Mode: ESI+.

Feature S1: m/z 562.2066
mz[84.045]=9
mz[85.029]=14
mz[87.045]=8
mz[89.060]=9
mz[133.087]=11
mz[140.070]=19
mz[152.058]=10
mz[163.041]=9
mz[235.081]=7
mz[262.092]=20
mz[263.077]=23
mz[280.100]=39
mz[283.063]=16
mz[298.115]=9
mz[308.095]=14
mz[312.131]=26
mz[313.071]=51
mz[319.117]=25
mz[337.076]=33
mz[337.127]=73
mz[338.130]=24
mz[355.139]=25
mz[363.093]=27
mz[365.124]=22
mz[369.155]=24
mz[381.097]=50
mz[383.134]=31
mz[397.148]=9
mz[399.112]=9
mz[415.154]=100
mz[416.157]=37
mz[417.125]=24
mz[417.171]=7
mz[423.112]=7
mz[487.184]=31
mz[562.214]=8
Low-mass fragments fit 89.060 C4H9O2+, 87.045 C4H7O2+, 85.029 C4H5O2+, 84.045 C4H6NO+. Formula: undetermined. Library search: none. tR 172 s.

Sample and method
Species: Zea mays with Bacillus subtilis
MS platform: Q-Exactive
Preparation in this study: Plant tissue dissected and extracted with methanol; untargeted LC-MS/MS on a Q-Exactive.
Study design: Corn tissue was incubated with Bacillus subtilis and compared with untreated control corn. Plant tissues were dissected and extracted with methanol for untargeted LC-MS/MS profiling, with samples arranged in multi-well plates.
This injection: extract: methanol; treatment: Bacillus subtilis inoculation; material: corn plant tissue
Title: Corn-Bacillus Interaction V
Repository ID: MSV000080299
